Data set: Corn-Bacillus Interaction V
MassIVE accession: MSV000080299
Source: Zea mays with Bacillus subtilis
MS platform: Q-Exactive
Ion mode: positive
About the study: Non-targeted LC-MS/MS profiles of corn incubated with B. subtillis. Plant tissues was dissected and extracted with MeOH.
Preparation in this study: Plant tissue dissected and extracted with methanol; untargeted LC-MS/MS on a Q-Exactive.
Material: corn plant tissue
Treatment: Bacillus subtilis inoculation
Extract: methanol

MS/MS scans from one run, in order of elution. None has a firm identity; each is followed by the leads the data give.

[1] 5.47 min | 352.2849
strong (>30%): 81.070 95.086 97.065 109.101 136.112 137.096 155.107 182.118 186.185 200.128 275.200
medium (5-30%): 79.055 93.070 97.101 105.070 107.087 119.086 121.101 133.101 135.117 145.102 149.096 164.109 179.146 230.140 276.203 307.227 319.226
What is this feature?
Tentative composition C21H38NO3+. Estimated probability 0.81.
Fragment ions: 79.055 C6H7+; 81.070 C6H9+; 93.070 C7H9+; 95.086 C7H11+; 97.065 C6H9O+; 97.101 C7H13+; 105.070 C8H9+; 109.101 C8H13+; 119.086 C9H11+; 121.101 C9H13+; 133.101 C10H13+; 135.117 C10H15+; 136.112 C9H14N+; 137.096 C9H13O+; 145.102 C11H13+; 149.096 C10H13O+; 155.107 C9H15O2+ (C12H23NO lost); 182.118 C10H16NO2+ (C11H22O lost); 186.185 C11H24NO+ (C10H14O2 lost); 200.128 C10H18NO3+ (C11H20 lost); 275.200 C18H27O2+ (C3H11NO lost); 307.227 C19H31O3+ (C2H7N lost)

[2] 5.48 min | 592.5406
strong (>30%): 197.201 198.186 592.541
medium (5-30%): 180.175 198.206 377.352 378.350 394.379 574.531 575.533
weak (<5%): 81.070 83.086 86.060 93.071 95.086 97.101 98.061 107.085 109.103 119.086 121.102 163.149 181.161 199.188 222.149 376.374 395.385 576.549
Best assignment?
Tentatively 1,14,27-triazacyclononatriacontane-2,15,28-trione, O=C1CCCCCCCCCCCNC(=O)CCCCCCCCCCCNC(=O)CCCCCCCCCCCN1 (C36H69N3O3, [M+H]+). Estimated probability 0.51.
Structure candidates for C36H69N3O3 [M+H]+, most likely first: 1,14,27-triazacyclononatriacontane-2,15,28-trione, O=C1CCCCCCCCCCCNC(=O)CCCCCCCCCCCNC(=O)CCCCCCCCCCCN1 (51%); other (49%)
Fragment ions: 81.070 C6H9+; 83.086 C6H11+; 86.060 C4H8NO+; 93.071 C7H9+; 95.086 C7H11+; 97.101 C7H13+; 98.061 C5H8NO+; 107.085 C8H11+; 119.086 C9H11+; 163.149 C12H19+; 180.175 C12H22N+; 197.201 C12H25N2+; 198.186 C12H24NO+; 222.149 C13H20NO2+; 377.352 C24H45N2O+; 394.379 C24H48N3O+ (C12H22O2 lost); 574.531 C36H68N3O2+ (H2O lost); 592.541 precursor

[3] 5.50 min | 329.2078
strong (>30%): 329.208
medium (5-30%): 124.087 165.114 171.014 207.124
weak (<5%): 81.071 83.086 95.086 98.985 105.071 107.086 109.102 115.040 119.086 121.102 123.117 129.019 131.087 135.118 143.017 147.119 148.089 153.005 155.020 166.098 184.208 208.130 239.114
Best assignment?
Ion formula C19H30NaO3+; adduct and structure open. This ion alone may not settle the call.

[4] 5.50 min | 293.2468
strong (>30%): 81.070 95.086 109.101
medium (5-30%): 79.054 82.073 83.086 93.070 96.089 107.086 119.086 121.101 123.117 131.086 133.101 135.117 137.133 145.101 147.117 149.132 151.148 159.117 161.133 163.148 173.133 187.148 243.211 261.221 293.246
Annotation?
A weak lead: FA 18:3 methyl ester, C19H32O2, [M+H]+. Estimated probability 0.54.
Fragment ions: 79.054 C6H7+; 81.070 C6H9+; 83.086 C6H11+; 93.070 C7H9+; 95.086 C7H11+ (C12H22O2 lost); 107.086 C8H11+ (C11H22O2 lost); 109.101 C8H13+ (C11H20O2 lost); 119.086 C9H11+ (C10H22O2 lost); 121.101 C9H13+ (C10H20O2 lost); 131.086 C10H11+ (C9H22O2 lost); 133.101 C10H13+ (C9H20O2 lost); 135.117 C10H15+ (C9H18O2 lost); 137.133 C10H17+ (C9H16O2 lost); 145.101 C11H13+ (C8H20O2 lost); 147.117 C11H15+ (C8H18O2 lost); 149.132 C11H17+ (C8H16O2 lost); 151.148 C11H19+ (C8H14O2 lost); 159.117 C12H15+ (C7H18O2 lost); 161.133 C12H17+ (C7H16O2 lost); 163.148 C12H19+ (C7H14O2 lost); 243.211 C18H27+ (CH6O2 lost); 261.221 C18H29O+ (CH4O lost); 293.246 precursor

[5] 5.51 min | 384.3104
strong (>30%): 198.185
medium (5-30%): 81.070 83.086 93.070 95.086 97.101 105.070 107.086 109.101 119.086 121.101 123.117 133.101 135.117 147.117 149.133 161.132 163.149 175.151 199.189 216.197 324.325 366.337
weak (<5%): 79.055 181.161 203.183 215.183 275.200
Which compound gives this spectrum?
Ion formula C22H42NO4+; adduct and structure open. A better scan would help confirm this. Estimated probability 0.93.
Fragment ions: 81.070 C6H9+; 83.086 C6H11+; 93.070 C7H9+; 95.086 C7H11+; 97.101 C7H13+; 105.070 C8H9+; 107.086 C8H11+; 109.101 C8H13+; 119.086 C9H11+; 121.101 C9H13+; 133.101 C10H13+; 135.117 C10H15+; 147.117 C11H15+; 149.133 C11H17+; 161.132 C12H17+; 163.149 C12H19+; 198.185 C12H24NO+ (C10H18O3 lost); 216.197 C12H26NO2+ (C10H16O2 lost)

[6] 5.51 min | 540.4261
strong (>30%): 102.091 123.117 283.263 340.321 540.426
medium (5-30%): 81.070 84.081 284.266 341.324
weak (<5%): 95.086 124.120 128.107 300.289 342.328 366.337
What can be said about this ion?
Likely formula C31H57NO6 ([M+H]+, ion C31H58NO6+). Likely class: Fatty Acyls. Estimated probability 0.81.
Structure candidates for C31H57NO6 [M+H]+, most likely first: CCCCCCCCCCCCCCCC(=O)OCCN1C(C)(C)CC(OC(=O)CCC(=O)O)CC1(C)C (in silico) (23%); other (77%)
Fragment ions: 81.070 C6H9+; 84.081 C5H10N+; 102.091 C5H12NO+; 283.263 C18H35O2+; 340.321 C21H42NO2+; 366.337 C23H44NO2+ (C8H14O4 lost); 540.426 precursor

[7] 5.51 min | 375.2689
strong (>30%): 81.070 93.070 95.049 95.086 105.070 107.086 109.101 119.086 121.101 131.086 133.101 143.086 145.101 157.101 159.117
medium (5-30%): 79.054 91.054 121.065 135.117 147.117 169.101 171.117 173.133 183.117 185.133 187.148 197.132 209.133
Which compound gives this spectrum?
Tentative composition C27H35O+. Estimated probability 0.74.
Structure candidates, most likely first: 3-hydroxy-10'-apo-alpha-carotenal, CC(C=CC=O)=CC=CC=C(C)C=CC=C(C)C=CC1C(C)=CC(O)CC1(C)C as [M+H-H2O]+ (13%); CC(C=CC=O)=CC=CC=C(C)C=CC=C(C)C=CC1C(C)=CC=CC1(C)C as [M+H]+ (in silico) (9%); other (78%)
Fragment ions: 79.054 C6H7+; 81.070 C6H9+; 91.054 C7H7+; 93.070 C7H9+; 95.049 C6H7O+; 95.086 C7H11+; 105.070 C8H9+; 107.086 C8H11+; 109.101 C8H13+; 119.086 C9H11+; 121.065 C8H9O+; 121.101 C9H13+; 131.086 C10H11+; 133.101 C10H13+; 135.117 C10H15+; 143.086 C11H11+; 145.101 C11H13+; 147.117 C11H15+; 157.101 C12H13+; 159.117 C12H15+; 169.101 C13H13+; 171.117 C13H15+; 173.133 C13H17+; 183.117 C14H15+ (C13H20O lost); 185.133 C14H17+ (C13H18O lost); 187.148 C14H19+ (C13H16O lost); 197.132 C15H17+ (C12H18O lost); 209.133 C16H17+ (C11H18O lost)

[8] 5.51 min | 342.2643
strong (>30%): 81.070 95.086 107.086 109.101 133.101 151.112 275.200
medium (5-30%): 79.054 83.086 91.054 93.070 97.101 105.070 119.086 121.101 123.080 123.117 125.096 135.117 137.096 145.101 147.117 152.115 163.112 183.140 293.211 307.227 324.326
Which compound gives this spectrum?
Mass differences fit H2O + NH3 to 307.227. Tentative formulas, best first: C19H36NO4+ 0.86. Assuming C19H36NO4+: peaks explained: 307.227 C19H31O3+, 293.211 C18H29O3+, 275.200 C18H27O2+, 163.112 C11H15O+, 151.112 C10H15O+, 147.117 C11H15+, 145.101 C11H13+, 137.096 C9H13O+, 135.117 C10H15+, 133.101 C10H13+, 125.096 C8H13O+, 123.080 C8H11O+, 121.101 C9H13+, 119.086 C9H11+, 109.101 C8H13+, 107.086 C8H11+, 105.070 C8H9+, 97.101 C7H13+, 95.086 C7H11+, 93.070 C7H9+, 91.054 C7H7+, 83.086 C6H11+, 81.070 C6H9+, 79.054 C6H7+. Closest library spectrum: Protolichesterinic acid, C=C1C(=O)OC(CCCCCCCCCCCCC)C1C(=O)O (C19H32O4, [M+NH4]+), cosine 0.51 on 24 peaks; too weak to name it. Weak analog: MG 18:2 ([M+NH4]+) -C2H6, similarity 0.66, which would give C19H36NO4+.

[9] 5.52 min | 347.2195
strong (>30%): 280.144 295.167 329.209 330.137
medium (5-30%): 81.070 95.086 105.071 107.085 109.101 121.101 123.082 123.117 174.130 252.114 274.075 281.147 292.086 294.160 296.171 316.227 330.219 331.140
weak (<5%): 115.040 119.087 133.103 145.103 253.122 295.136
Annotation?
Mass differences fit H2O to 329.209. Small ions: 121.101 C9H13+, 109.101 C8H13+, 107.085 C8H11+, 95.086 C7H11+, 81.070 C6H9+. No formula scored well. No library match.

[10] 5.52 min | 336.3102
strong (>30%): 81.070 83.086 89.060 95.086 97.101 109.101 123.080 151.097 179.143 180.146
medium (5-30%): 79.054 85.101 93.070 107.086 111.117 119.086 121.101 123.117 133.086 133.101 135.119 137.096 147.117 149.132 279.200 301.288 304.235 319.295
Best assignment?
[M+NH4]+ of C18H38O4; probably Triethylene Glycol Monododecyl Ether, CCCCCCCCCCCCOCCOCCOCCO or a near isomer. Estimated probability 0.75.
Structure candidates for C18H38O4 [M+NH4]+, most likely first: Triethylene Glycol Monododecyl Ether, CCCCCCCCCCCCOCCOCCOCCO (75%); 2-[2-[2-(3-methylundecoxy)ethoxy]ethoxy]ethanol, CCCCCCCCC(C)CCOCCOCCOCCO (3%); other (22%)
Fragment ions: 79.054 C6H7+; 81.070 C6H9+; 83.086 C6H11+; 85.101 C6H13+; 93.070 C7H9+; 95.086 C7H11+; 97.101 C7H13+; 107.086 C8H11+; 109.101 C8H13+; 111.117 C8H15+; 119.086 C9H11+; 121.101 C9H13+; 123.080 C8H11O+; 133.101 C10H13+; 137.096 C9H13O+ (C9H29NO3 lost); 147.117 C11H15+ (C7H27NO4 lost); 149.132 C11H17+ (C7H25NO4 lost); 151.097 C6H15O4+ (C12H27N lost); 179.143 C12H19O+ (C6H23NO3 lost)

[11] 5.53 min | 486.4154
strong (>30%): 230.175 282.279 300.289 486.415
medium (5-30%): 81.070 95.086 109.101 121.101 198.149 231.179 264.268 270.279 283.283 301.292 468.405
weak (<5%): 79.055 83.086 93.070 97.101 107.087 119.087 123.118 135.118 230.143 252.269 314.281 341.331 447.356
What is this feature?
A weak lead: Cer 28:1;O4, C28H55NO5, [M+H]+. Estimated probability 0.54.
Fragment ions: 79.055 C6H7+; 81.070 C6H9+; 83.086 C6H11+; 93.070 C7H9+; 95.086 C7H11+; 97.101 C7H13+; 109.101 C8H13+; 121.101 C9H13+; 198.149 C11H20NO2+; 230.175 C12H24NO3+; 252.269 C17H34N+; 264.268 C18H34N+; 270.279 C17H36NO+; 282.279 C18H36NO+; 300.289 C18H38NO2+ (C10H18O3 lost); 468.405 C28H54NO4+ (H2O lost); 486.415 precursor

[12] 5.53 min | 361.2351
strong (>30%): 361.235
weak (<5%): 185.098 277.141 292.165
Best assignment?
Likely formula C20H34O4 ([M+Na]+, ion C20H34NaO4+). Estimated probability 0.71.
Fragment ions: 277.141 C14H22NaO4+ (C6H12 lost); 361.235 precursor

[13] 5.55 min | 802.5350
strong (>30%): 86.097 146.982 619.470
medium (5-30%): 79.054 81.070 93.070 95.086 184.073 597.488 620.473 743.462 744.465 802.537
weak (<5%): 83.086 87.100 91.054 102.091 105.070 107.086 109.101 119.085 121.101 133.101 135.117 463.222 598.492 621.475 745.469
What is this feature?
Probably PC 36:5, C44H78NO8P, as [M+Na]+. A better scan would help confirm this. Estimated probability 0.87.
Fragment ions: 79.054 C6H7+; 81.070 C6H9+; 86.097 C5H12N+; 93.070 C7H9+; 95.086 C7H11+; 109.101 C8H13+; 121.101 C9H13+; 146.982 C2H5NaO4P+; 598.492 C33H70NNaO4P+; 743.462 C41H69NaO8P+ (C3H9N lost); 802.537 precursor

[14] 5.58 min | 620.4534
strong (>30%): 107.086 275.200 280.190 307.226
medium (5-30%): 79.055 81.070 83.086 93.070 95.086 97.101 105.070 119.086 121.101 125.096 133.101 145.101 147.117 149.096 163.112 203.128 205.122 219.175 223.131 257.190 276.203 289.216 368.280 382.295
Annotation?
Tentative composition C36H62NO7+. A better scan would help confirm this. Estimated probability 0.73.
Fragment ions: 79.055 C6H7+; 81.070 C6H9+; 83.086 C6H11+; 93.070 C7H9+; 95.086 C7H11+; 97.101 C7H13+; 105.070 C8H9+; 107.086 C8H11+; 119.086 C9H11+; 121.101 C9H13+; 125.096 C8H13O+; 133.101 C10H13+; 145.101 C11H13+; 147.117 C11H15+; 149.096 C10H13O+; 163.112 C11H15O+; 203.128 C10H19O4+; 205.122 C13H17O2+; 219.175 C15H23O+; 257.190 C18H25O+; 275.200 C18H27O2+; 280.190 C16H26NO3+; 289.216 C19H29O2+; 307.226 C19H31O3+; 368.280 C21H38NO4+; 382.295 C22H40NO4+

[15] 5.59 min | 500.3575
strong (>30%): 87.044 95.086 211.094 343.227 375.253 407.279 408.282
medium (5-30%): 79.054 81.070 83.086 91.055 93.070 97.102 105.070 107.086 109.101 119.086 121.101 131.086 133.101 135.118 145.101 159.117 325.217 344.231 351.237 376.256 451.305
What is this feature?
Tentative composition C27H50NO7+. Estimated probability 0.51.
Fragment ions: 79.054 C6H7+; 81.070 C6H9+; 83.086 C6H11+; 87.044 C4H7O2+; 91.055 C7H7+; 93.070 C7H9+; 95.086 C7H11+; 97.102 C7H13+; 105.070 C8H9+; 107.086 C8H11+; 109.101 C8H13+; 119.086 C9H11+; 121.101 C9H13+; 131.086 C10H11+; 133.101 C10H13+; 145.101 C11H13+; 159.117 C12H15+; 351.237 C17H35O7+ (C10H15N lost); 407.279 C24H39O5+ (C3H11NO2 lost); 451.305 C26H43O6+ (CH7NO lost)

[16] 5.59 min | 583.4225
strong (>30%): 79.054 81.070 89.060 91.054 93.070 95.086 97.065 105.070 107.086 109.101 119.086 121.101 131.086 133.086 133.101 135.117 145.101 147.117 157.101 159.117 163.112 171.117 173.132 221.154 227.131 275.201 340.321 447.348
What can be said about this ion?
Small ions: 173.132 C13H17+, 171.117 C13H15+, 163.112 C11H15O+, 159.117 C12H15+, 157.101 C12H13+, 147.117 C11H15+, 145.101 C11H13+, 135.117 C10H15+, 133.101 C10H13+, 133.086 C6H13O3+, 131.086 C10H11+, 121.101 C9H13+, 119.086 C9H11+, 109.101 C8H13+, 107.086 C8H11+, 105.070 C8H9+, 97.065 C6H9O+, 95.086 C7H11+, 93.070 C7H9+, 91.054 C7H7+, 89.060 C4H9O2+, 81.070 C6H9+, 79.054 C6H7+. Tentative formulas, best first: C33H59O8+ 0.21. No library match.

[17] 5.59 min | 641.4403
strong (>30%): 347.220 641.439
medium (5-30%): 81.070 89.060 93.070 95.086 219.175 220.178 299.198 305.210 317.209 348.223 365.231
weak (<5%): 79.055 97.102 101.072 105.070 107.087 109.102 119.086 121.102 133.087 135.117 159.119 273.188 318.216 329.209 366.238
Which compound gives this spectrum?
Likely formula C37H62O7 ([M+Na]+, ion C37H62NaO7+). Estimated probability 0.76.
Fragment ions: 79.055 C6H7+; 81.070 C6H9+; 93.070 C7H9+; 95.086 C7H11+; 97.102 C7H13+; 105.070 C8H9+; 119.086 C9H11+; 135.117 C10H15+; 219.175 C15H23O+; 299.198 C18H28NaO2+; 305.210 C19H29O3+; 317.209 C18H30NaO3+; 329.209 C19H30NaO3+; 347.220 C19H32NaO4+; 641.439 precursor

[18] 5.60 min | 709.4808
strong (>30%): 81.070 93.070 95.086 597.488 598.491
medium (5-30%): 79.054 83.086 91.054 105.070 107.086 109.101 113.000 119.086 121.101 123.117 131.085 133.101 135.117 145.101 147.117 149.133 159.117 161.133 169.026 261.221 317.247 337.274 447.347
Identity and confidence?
Tentatively CCC=CCC=CCC=CCCCCCCCC(=O)OC(COC(=O)CCCCCCCC=CCC=CCCCCC)COP(=O)(O)OC or a related isomer (C40H69O8P, [M+H]+). Likely class: Glycerophospholipids. Estimated probability 0.55.
Structure candidates for C40H69O8P [M+H]+, most likely first: CCC=CCC=CCC=CCCCCCCCC(=O)OC(COC(=O)CCCCCCCC=CCC=CCCCCC)COP(=O)(O)OC (55%); other (45%)
Fragment ions: 79.054 C6H7+; 81.070 C6H9+; 83.086 C6H11+; 91.054 C7H7+; 93.070 C7H9+; 95.086 C7H11+; 105.070 C8H9+; 107.086 C8H11+; 109.101 C8H13+; 113.000 CH6O4P+; 119.086 C9H11+; 121.101 C9H13+; 131.085 C10H11+; 133.101 C10H13+; 135.117 C10H15+; 145.101 C11H13+; 147.117 C11H15+; 149.133 C11H17+; 159.117 C12H15+; 161.133 C12H17+; 169.026 C4H10O5P+; 261.221 C18H29O+; 317.247 C21H33O2+; 337.274 C21H37O3+; 447.347 C28H47O4+; 597.488 C39H65O4+ (CH5O4P lost)

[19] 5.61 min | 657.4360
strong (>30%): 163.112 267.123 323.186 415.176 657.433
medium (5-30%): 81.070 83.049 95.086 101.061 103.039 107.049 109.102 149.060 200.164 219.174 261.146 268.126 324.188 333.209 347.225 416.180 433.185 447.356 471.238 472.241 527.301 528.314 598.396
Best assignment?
Tentatively CC(C)(C)c1cc(CCC(=O)OCC(CO)(CO)COC(=O)CCc2cc(C(C)(C)C)c(O)c(C(C)(C)C)c2)cc(C(C)(C)C)c1O (C39H60O8, [M+H]+). Estimated probability 0.60.
Structure candidates for C39H60O8 [M+H]+, most likely first: CC(C)(C)c1cc(CCC(=O)OCC(CO)(CO)COC(=O)CCc2cc(C(C)(C)C)c(O)c(C(C)(C)C)c2)cc(C(C)(C)C)c1O (60%); CC(C)(C)c1cc(CCC(=O)OCC(C)(COC(=O)CCc2cc(C(C)(C)C)c(O)c(C(C)(C)C)c2)C(O)O)cc(C(C)(C)C)c1O (7%); other (33%)
Fragment ions: 81.070 C6H9+; 83.049 C5H7O+; 95.086 C7H11+; 103.039 C4H7O3+; 107.049 C7H7O+; 149.060 C9H9O2+; 163.112 C11H15O+; 219.174 C15H23O+; 267.123 C14H19O5+; 323.186 C18H27O5+; 415.176 C23H27O7+; 433.185 C23H29O8+; 471.238 C27H35O7+ (C12H26O lost); 527.301 C31H43O7+ (C8H18O lost); 657.433 precursor
